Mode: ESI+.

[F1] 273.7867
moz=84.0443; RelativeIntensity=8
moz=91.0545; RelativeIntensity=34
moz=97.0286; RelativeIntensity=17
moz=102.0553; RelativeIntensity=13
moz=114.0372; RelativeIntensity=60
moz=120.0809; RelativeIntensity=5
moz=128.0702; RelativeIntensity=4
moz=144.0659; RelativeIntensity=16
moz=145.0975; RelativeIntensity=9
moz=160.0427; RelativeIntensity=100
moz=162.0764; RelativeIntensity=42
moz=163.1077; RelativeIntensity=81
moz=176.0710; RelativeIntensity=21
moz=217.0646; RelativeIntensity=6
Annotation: No confident match or formula. RT 173 s.

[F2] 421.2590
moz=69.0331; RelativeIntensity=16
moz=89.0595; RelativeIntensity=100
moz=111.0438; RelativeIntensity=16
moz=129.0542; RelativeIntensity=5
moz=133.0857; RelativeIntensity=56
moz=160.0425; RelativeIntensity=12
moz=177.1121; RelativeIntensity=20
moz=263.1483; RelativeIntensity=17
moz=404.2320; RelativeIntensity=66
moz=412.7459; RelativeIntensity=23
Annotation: Neutral losses: NH3 to 404.2320. By mass alone: 133.0857 C6H13O3+, 111.0438 C6H7O2+, 89.0595 C4H9O2+. Commonly read as 133.0857 (polyethylene glycol unit), 89.0595 (polyethylene glycol unit), though other structures fit. RT 342 s.

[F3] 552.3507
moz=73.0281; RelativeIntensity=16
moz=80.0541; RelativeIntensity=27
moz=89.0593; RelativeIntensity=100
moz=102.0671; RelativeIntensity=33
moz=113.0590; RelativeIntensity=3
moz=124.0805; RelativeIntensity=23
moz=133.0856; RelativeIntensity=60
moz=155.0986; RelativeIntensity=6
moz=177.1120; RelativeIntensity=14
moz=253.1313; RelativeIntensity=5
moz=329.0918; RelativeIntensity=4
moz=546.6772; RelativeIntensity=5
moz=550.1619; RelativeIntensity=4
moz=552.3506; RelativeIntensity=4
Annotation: By mass alone: 133.0856 C6H13O3+, 89.0593 C4H9O2+, 73.0281 C3H5O2+. Commonly read as 133.0856 (polyethylene glycol unit), 89.0593 (polyethylene glycol unit), though other structures fit. RT 435 s.

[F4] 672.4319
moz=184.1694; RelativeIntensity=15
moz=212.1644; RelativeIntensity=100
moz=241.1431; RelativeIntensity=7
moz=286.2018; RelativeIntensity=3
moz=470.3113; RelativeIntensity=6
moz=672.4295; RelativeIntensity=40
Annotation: Candidate ion formulas, none certain: C35H62NO11+ (100% of fragment height). Under C35H62NO11+: main product ions: 470.3113 C25H44NO7+, 241.1431 C13H21O4+, 212.1644 C12H22NO2+, 184.1694 C11H22NO+. RT 715 s.

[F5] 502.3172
moz=69.0338; RelativeIntensity=3
moz=81.0701; RelativeIntensity=10; label=C6H9+
moz=91.0543; RelativeIntensity=27; label=C7H7+ benzyl/tropylium
moz=99.0803; RelativeIntensity=11; label=C6H11O+
moz=111.0804; RelativeIntensity=17; label=C7H11O+
moz=127.0752; RelativeIntensity=18; label=C7H11O2+
moz=133.1012; RelativeIntensity=100; label=C10H13+
moz=149.0962; RelativeIntensity=66; label=C10H13O+
moz=171.1014; RelativeIntensity=13; label=C9H15O3+
Annotation: [M+NH4]+ of C29H40O6, probably CCCc1ccc(C2OC(C(O)CO)C3OC(c4ccc(CCC)cc4)OC(CCC)C3O2)cc1. Likely class: Benzene and substituted derivatives. Confidence 0.77. RT 848 s.
Structure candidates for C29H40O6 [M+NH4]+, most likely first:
- CCCc1ccc(C2OC(C(O)CO)C3OC(c4ccc(CCC)cc4)OC(CCC)C3O2)cc1: 0.77
- something else: 0.23

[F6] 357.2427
moz=119.0857; RelativeIntensity=5; label=C9H11+
moz=137.0592; RelativeIntensity=28; label=C8H9O2+
moz=177.1274; RelativeIntensity=100; label=C12H17O+
moz=193.1235; RelativeIntensity=11
Annotation: Likely formula C23H32O3 ([M+H]+, ion C23H33O3+). Likely class: Benzene and substituted derivatives. Confidence 0.76. RT 848 s.

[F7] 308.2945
moz=67.0539; RelativeIntensity=3; label=C5H7+
moz=72.0440; RelativeIntensity=56; label=C3H6NO+
moz=81.0699; RelativeIntensity=6; label=C6H9+
moz=95.0852; RelativeIntensity=7; label=C7H11+
moz=114.0909; RelativeIntensity=10; label=C6H12NO+
moz=308.2944; RelativeIntensity=100; label=C20H38NO+ (precursor)
Annotation: Tentatively the lipid FA 18:2 amide of ethylamine (C20H37NO, [M+H]+). Confidence 0.53. RT 924 s.

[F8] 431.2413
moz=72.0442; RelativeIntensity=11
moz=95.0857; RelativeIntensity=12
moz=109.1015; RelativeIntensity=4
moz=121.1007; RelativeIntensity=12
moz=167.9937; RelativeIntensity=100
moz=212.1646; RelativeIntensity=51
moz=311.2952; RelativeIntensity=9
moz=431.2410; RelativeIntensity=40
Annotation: By mass alone: 121.1007 C9H13+, 95.0857 C7H11+, 72.0442 C3H6NO+. RT 1039 s.

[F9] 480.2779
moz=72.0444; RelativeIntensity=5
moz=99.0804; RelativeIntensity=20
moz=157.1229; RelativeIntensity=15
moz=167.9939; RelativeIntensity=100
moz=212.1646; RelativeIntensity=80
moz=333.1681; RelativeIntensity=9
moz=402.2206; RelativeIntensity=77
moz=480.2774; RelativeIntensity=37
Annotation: By mass alone: 99.0804 C6H11O+, 72.0444 C3H6NO+. RT 1139 s.

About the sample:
Sample origin: Mus musculus
MS platform: impact II
Preparation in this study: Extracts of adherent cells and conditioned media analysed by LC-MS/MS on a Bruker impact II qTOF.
Time: 3 h post exposure
Treatment: unexposed control
Strain: RAW264.7
Material: conditioned medium
Study: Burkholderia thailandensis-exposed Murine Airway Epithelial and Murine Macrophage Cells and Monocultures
